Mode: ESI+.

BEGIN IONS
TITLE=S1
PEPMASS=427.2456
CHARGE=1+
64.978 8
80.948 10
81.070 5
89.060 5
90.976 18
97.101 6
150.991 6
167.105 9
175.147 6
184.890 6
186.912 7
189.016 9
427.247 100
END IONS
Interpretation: Tentative composition C24H36NaO5+. A better scan would help confirm this. RT 5.0 min.

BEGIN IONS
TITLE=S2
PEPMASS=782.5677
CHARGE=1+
57.070 7 C4H9+
59.050 9 C3H7O+
86.079 5
86.097 39 C5H12N+
95.991 5
115.150 5
146.982 100 C2H5NaO4P+
184.073 48
273.718 5
274.139 5
274.180 5 C17H24NO2+
330.205 5
377.939 5
378.827 5
545.978 5
577.515 7
596.098 6
END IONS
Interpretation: Probably PC 34:1, C42H82NO8P, as [M+Na]+. RT 5.1 min.

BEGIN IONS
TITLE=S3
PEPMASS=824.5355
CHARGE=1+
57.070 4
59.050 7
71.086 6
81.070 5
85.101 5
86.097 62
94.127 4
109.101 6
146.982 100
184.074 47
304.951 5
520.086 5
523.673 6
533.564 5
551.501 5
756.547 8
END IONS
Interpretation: Small ions: 109.101 C8H13+, 86.097 C5H12N+, 71.086 C5H11+, 59.050 C3H7O+. No confident formula. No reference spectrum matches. RT 5.3 min.

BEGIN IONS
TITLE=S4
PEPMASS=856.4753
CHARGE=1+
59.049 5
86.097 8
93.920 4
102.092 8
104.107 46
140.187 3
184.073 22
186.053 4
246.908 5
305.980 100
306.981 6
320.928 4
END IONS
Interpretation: Small ions: 104.107 C5H14NO+, 86.097 C5H12N+. No confident formula. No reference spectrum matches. RT 5.3 min.

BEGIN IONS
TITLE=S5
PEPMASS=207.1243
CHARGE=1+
73.065 3
80.948 3
83.061 16 C4H7N2+
84.045 4 C4H6NO+
115.964 10
124.087 24 C6H10N3+ (C4H5NO lost)
125.071 4 C6H9N2O+ (C4H6N2 lost)
133.974 3
148.087 23 C8H10N3+ (C2H5NO lost)
149.059 4
149.071 10 C8H9N2O+ (C2H6N2 lost)
150.066 3
165.114 100 C8H13N4+ (C2H2O lost)
166.097 29 C8H12N3O+ (C2H3N lost)
166.117 8
167.081 3
190.097 5 C10H12N3O+ (NH3 lost)
207.124 32 C10H15N4O+ precursor
END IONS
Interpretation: Ion C10H15N4O+, likely [M+H]+ of C10H14N4O; structure open. RT 5.4 min.

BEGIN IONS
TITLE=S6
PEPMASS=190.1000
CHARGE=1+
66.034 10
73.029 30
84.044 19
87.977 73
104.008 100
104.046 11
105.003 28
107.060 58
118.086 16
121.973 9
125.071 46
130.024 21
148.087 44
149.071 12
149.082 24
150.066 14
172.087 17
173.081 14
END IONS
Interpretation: Small ions: 84.044 C4H6NO+, 66.034 C4H4N+. No confident formula. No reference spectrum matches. RT 5.4 min.

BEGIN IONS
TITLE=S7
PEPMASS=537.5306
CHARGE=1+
91.057 3
167.055 8
264.268 3
281.295 28 C18H37N2+
282.278 100 C18H36NO+
283.282 15
299.062 7
299.306 23 C18H39N2O+
300.063 3
537.538 3 C34H69N2O2+ precursor
END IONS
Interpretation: Likely N-[2-(hexadecanoylamino)ethyl]hexadecanamide, CCCCCCCCCCCCCCCC(=O)NCCNC(=O)CCCCCCCCCCCCCCC or a close isomer (C34H68N2O2, [M+H]+). Class: Fatty Acyls. RT 5.4 min.
Chance of each structure for C34H68N2O2 [M+H]+: N-[2-(hexadecanoylamino)ethyl]hexadecanamide, CCCCCCCCCCCCCCCC(=O)NCCNC(=O)CCCCCCCCCCCCCCC (0.72); 2-hexyl-N-[2-(2-hexyldecanoylamino)ethyl]decanamide, CCCCCCCCC(CCCCCC)C(=O)NCCNC(=O)C(CCCCCC)CCCCCCCC (0.04); not listed (0.24)

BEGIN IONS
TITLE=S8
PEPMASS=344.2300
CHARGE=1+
57.070 5 C4H9+
80.948 18
82.945 12
89.060 77 C4H9O2+ (piece *CCOCCO)
90.063 3
90.977 5
105.033 74 C7H5O+
106.037 4
107.967 14
133.086 51 C6H13O3+ (piece *CCOCCOCCO)
156.138 4
162.907 10
162.999 3
163.075 100 C10H11O2+
164.079 16
177.112 12 C8H17O4+ (piece *CCOCCOCCOCCO)
327.201 18 C14H31O8+ (NH3 lost)
328.206 3
END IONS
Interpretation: [M+NH4]+ of C14H30O8, probably heptaethylene glycol, OCCOCCOCCOCCOCCOCCOCCO. Class: Organooxygen compounds. RT 5.5 min.
Chance of each structure for C14H30O8 [M+NH4]+: heptaethylene glycol, OCCOCCOCCOCCOCCOCCOCCO (0.87); not listed (0.13)

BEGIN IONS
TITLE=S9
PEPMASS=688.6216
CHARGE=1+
57.034 10 C3H5O+
59.050 100 C3H7O+
87.044 10 C4H7O2+
101.096 6 C6H13O+
115.075 8 C6H11O2+
117.091 32 C6H13O2+
145.146 7
189.112 8 C9H17O4+
201.054 8
227.129 9 C12H19O4+
513.219 7
688.620 52 C42H83NNaO4+ precursor
END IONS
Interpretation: Probably Cer 42:1;O3, C42H83NO4, as [M+Na]+. This ion alone may not settle the call. RT 5.6 min.

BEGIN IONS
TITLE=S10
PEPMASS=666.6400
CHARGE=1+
56.050 4 C3H6N+
59.050 4 C3H7O+
67.055 3
81.070 3
82.065 4 C5H8N+
83.086 2
87.044 6 C4H7O2+
95.086 3
121.101 3
252.269 21 C17H34N+
253.273 3
264.268 100 C18H34N+
265.272 14
282.278 9 C18H36NO+
292.299 2
384.383 2
630.620 6 C42H80NO2+ (2 H2O lost)
631.619 3
END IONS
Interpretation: Probably Cer 42:1;O3, C42H83NO4, as [M+H]+. RT 5.7 min.

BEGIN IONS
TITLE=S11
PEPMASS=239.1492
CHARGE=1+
59.050 3
73.029 63 C3H5O2+
87.044 6 C4H7O2+
89.060 100 C4H9O2+ (piece *CCOCCO)
100.112 3
103.075 3
105.033 3
105.070 3
119.934 3
133.086 48 C6H13O3+ (piece *CCOCCOCCO)
139.051 2
175.096 4
175.984 4
177.112 4
180.039 3
184.064 2
195.123 45 C8H19O5+ (C2H4O lost)
223.118 6 C9H19O6+ (CH4 lost)
END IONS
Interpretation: [M+H]+ of C10H22O6, probably pentaethylene glycol, OCCOCCOCCOCCOCCO. Class: Organooxygen compounds. RT 5.8 min.
Chance of each structure for C10H22O6 [M+H]+: pentaethylene glycol, OCCOCCOCCOCCOCCO (0.87); not listed (0.13)

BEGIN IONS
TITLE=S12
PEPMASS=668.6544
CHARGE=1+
57.070 12 C4H9+
60.045 100 C2H6NO+
67.055 7 C5H7+
71.086 9 C5H11+
81.070 10 C6H9+
95.085 10 C7H11+
109.101 7 C8H13+
252.270 7 C17H34N+
264.268 41 C18H34N+
265.251 6 C18H33O+
265.275 11
282.279 45 C18H36NO+
283.282 8
300.289 28 C18H38NO2+
318.300 14 C18H40NO3+
368.390 13 C24H50NO+
650.645 32 C42H84NO3+ (H2O lost)
651.647 17
END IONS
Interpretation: Probably Cer 42:0;O3, C42H85NO4, as [M+H]+. RT 5.9 min.

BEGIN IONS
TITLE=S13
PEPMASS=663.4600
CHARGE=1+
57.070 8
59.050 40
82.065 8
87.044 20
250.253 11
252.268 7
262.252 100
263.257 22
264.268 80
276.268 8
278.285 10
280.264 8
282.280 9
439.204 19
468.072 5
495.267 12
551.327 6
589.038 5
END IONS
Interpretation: Small ions: 87.044 C4H7O2+, 82.065 C5H8N+, 59.050 C3H7O+, 57.070 C4H9+. No confident formula. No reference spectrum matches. RT 6.2 min.

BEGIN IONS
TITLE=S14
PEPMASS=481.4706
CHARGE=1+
57.070 7 C4H9+
71.086 7 C5H11+
73.029 10 C3H5O2+
89.060 34
90.876 7
133.086 14
198.185 33 C12H24NO+
225.233 35 C14H29N2+
226.216 100 C14H28NO+
243.243 15 C14H31N2O+
254.247 13 C16H32NO+
281.296 33 C18H37N2+
282.277 73
283.176 9
283.280 10
306.302 7
310.310 28 C20H40NO+
481.466 10
END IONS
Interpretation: Ion C30H61N2O2+, likely [M+H]+ of C30H60N2O2; structure open. RT 6.3 min.
Chance of each structure for C30H60N2O2 [M+H]+: CCCCCCCCCCCCCCCC(=O)NCCNC(=O)CCCCCCCCCCC (in silico) (0.16); not listed (0.84)

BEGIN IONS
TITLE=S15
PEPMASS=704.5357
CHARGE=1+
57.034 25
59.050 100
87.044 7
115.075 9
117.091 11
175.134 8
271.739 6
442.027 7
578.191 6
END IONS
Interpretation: Small ions: 87.044 C4H7O2+, 59.050 C3H7O+, 57.034 C3H5O+. Formula candidates: C42H75NO5P+ (78% of fragment height). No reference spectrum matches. RT 6.4 min.

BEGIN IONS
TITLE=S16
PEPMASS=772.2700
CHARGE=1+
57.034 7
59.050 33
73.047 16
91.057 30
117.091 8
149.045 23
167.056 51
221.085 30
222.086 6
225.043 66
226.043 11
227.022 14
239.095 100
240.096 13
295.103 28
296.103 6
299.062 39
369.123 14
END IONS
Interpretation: Reads as siloxane background ion. RT 6.7 min.

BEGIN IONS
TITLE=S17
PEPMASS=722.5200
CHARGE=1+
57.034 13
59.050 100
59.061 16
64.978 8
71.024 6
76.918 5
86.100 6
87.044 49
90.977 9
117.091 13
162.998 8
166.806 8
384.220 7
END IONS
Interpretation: Small ions: 117.091 C6H13O2+, 87.044 C4H7O2+, 71.024 C2H3N2O+, 59.061 C2H7N2+, 59.050 C3H7O+, 57.034 C3H5O+. No confident formula. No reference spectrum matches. RT 6.9 min.

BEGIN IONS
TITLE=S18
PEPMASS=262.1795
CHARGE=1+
51.928 1
57.070 5 C4H9+
58.066 21 C3H8N+
64.978 3
90.976 1
102.977 1
155.052 2
177.113 2
178.096 2
189.090 2
245.153 1 C16H21O2+ (NH3 lost)
262.180 100 C16H24NO2+ precursor
END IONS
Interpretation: Tentative composition C16H24NO2+. RT 7.0 min.
Chance of each structure for C16H23NO2 [M+H]+: (2,2,6,6-tetramethylpiperidin-4-yl) benzoate, CC1(C)CC(OC(=O)c2ccccc2)CC(C)(C)N1 (0.14); not listed (0.86)

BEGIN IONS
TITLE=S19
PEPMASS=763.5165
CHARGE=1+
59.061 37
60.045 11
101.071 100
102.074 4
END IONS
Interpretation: Small ions: 101.071 C4H9N2O+, 60.045 C2H6NO+, 59.061 C2H7N2+. No confident formula. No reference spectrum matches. RT 7.1 min.

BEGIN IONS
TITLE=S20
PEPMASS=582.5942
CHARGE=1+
64.978 3
90.977 9
107.967 2
158.964 7
226.952 14
243.941 3
281.294 41 C18H37N2+
282.278 100 C18H36NO+
283.283 16
299.305 30 C18H39N2O+
300.307 8
537.535 19 C34H69N2O2+ (C2H7N lost)
538.540 7
END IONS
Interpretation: [M+NH4]+ of C36H72N2O2; a weak lead is N-[2-(hexadecanoylamino)ethyl]octadecanamide, CCCCCCCCCCCCCCCCCC(=O)NCCNC(=O)CCCCCCCCCCCCCCC or something close to it. RT 7.2 min.
Chance of each structure for C36H72N2O2 [M+NH4]+: N-[2-(hexadecanoylamino)ethyl]octadecanamide, CCCCCCCCCCCCCCCCCC(=O)NCCNC(=O)CCCCCCCCCCCCCCC (0.42); not listed (0.58)

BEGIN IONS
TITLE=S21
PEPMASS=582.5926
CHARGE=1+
64.978 3
90.977 13
107.966 3
158.964 14
175.954 2
226.952 20
242.924 3
243.942 6
281.295 44 C18H37N2+
282.278 100 C18H36NO+
283.283 18
299.305 33 C18H39N2O+
300.308 3
537.535 18 C34H69N2O2+ (C2H7N lost)
538.541 10
END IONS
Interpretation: [M+NH4]+ of C36H72N2O2; a weak lead is N-[2-(hexadecanoylamino)ethyl]octadecanamide, CCCCCCCCCCCCCCCCCC(=O)NCCNC(=O)CCCCCCCCCCCCCCC or something close to it. RT 7.6 min.
Chance of each structure for C36H72N2O2 [M+NH4]+: N-[2-(hexadecanoylamino)ethyl]octadecanamide, CCCCCCCCCCCCCCCCCC(=O)NCCNC(=O)CCCCCCCCCCCCCCC (0.42); not listed (0.58)

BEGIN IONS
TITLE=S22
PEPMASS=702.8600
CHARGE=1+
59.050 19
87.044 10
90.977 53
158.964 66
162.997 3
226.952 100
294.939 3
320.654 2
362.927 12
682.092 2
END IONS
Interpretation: Small ions: 87.044 C4H7O2+, 59.050 C3H7O+. No confident formula. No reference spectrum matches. RT 7.6 min.

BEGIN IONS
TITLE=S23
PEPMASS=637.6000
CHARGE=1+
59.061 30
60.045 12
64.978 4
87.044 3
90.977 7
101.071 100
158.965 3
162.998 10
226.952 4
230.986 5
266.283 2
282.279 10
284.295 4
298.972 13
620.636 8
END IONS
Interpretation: Small ions: 101.071 C4H9N2O+, 60.045 C2H6NO+, 59.061 C2H7N2+. Formula candidates: C43H77N2O+ (51% of fragment height). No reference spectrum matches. RT 7.6 min.

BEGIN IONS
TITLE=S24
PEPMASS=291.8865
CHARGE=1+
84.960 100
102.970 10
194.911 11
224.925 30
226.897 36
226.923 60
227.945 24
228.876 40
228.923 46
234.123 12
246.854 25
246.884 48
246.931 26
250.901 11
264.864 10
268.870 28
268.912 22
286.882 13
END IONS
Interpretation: Reads as inorganic or metal-containing ion. RT 7.8 min.

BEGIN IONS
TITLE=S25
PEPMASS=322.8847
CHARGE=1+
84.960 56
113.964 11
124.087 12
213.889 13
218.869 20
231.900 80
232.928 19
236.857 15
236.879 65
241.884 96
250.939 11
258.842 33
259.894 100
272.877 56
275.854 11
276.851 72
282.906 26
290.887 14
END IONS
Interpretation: Reads as inorganic or metal-containing ion. RT 7.8 min.

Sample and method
Organism or sample type: Homo sapiens
MS platform: Q Exactive
Method: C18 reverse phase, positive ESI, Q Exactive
Extract: ethanol-water (9:1)
Run type: standard
Tags: SEED, untargeted metabolomics, fecal
